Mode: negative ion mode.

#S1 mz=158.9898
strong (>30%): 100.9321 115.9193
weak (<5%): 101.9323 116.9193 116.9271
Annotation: Likely inorganic or metal-containing ion. (p = 0.80) The spectrum may be mixed. Eluted at 1397 s. Energy setting: 21.5.

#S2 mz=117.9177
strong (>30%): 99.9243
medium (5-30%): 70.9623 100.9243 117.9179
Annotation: Likely inorganic or metal-containing ion. A better scan would help confirm this. (p = 0.78) The spectrum may be mixed. Eluted at 1397 s. Energy setting: 21.5.

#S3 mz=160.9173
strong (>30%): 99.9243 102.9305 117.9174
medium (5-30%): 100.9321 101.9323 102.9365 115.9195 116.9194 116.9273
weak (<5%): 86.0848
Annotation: Likely inorganic or metal-containing ion. (p = 0.80) The spectrum may be mixed. Eluted at 1397 s. Energy setting: 21.5.

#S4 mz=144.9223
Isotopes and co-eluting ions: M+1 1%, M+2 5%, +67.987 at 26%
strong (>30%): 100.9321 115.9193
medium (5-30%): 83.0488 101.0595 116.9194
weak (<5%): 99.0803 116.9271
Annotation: Likely inorganic or metal-containing ion. (p = 0.80). Eluted at 1397 s. Energy setting: 21.5.

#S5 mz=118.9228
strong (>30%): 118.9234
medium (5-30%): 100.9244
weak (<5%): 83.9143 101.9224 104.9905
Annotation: Likely inorganic or metal-containing ion. (p = 0.65) The spectrum may be mixed. Eluted at 1397 s. Energy setting: 21.5.

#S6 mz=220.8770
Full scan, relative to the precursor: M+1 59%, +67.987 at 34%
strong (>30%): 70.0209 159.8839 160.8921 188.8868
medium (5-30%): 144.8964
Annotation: Likely inorganic or metal-containing ion. (p = 0.65). Eluted at 1397 s. Energy setting: 21.5.

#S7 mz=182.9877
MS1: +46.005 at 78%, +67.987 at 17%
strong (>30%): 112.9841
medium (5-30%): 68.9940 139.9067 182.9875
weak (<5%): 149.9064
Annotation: Likely inorganic or metal-containing ion. A better scan would help confirm this. (p = 0.78). Eluted at 1398 s. Energy setting: 21.5.

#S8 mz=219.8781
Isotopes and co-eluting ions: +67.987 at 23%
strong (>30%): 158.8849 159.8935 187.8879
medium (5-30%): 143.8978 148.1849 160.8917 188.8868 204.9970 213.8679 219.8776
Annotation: Likely inorganic or metal-containing ion. (p = 0.80). Eluted at 1398 s. Energy setting: 21.5.

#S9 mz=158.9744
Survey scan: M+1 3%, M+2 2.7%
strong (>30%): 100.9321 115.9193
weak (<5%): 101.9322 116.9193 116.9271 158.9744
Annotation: Likely inorganic or metal-containing ion. (p = 0.80). Eluted at 1398 s. Energy setting: 21.5.

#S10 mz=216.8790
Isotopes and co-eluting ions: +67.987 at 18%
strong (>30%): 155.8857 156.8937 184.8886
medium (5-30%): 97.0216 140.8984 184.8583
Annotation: Likely inorganic or metal-containing ion. (p = 0.80). Eluted at 1398 s. Energy setting: 21.5.

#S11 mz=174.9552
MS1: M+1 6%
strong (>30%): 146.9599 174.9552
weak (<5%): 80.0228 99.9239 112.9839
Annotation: Ion formula probably C4ClN2O4-. (p = 0.63). Eluted at 1399 s. Energy setting: 21.5.
Ranked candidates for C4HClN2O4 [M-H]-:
1-chloro-1,3-diazinane-2,4,5,6-tetrone, O=C1NC(=O)N(Cl)C(=O)C1=O, p=0.13
O=C1NC(=O)C(=O)N(Cl)C1=O (in silico), p=0.09
none of these, p=0.78
Peaks:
146.9599 C3ClN2O3-
174.9552 C4ClN2O4- (precursor)

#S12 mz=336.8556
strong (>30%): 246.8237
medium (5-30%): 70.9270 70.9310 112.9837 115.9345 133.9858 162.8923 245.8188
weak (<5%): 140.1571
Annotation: Likely inorganic or metal-containing ion. A better scan would help confirm this. (p = 0.78). Eluted at 1402 s. Energy setting: 21.5.

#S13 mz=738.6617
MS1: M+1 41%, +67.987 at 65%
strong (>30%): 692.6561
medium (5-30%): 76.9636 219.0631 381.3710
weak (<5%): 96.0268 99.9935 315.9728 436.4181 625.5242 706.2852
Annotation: Ion formula C45H88NO6-; adduct and structure open. Likely class: Sphingolipids. A better scan would help confirm this. (p = 0.91). Eluted at 1402 s. Energy setting: 21.5.
Peaks:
692.6561 C44H86NO4-

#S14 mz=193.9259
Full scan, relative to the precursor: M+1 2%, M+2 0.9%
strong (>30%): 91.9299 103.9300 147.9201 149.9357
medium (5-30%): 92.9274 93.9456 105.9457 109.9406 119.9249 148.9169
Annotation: Likely inorganic or metal-containing ion. (p = 0.80). Eluted at 1405 s. Energy setting: 21.5.

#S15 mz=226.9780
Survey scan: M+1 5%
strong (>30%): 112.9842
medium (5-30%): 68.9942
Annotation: Likely inorganic or metal-containing ion. A better scan would help confirm this. (p = 0.78). Eluted at 1406 s. Energy setting: 21.5.

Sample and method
Organism: Solanum lycopersicum
MS platform: Thermo Q Exactive Plus Orbitrap
Method: C30 reversed phase, negative mode
Treatment: hypoxia (48 h waterlogging)
Strain: Moneymaker
Material: roots
Extract: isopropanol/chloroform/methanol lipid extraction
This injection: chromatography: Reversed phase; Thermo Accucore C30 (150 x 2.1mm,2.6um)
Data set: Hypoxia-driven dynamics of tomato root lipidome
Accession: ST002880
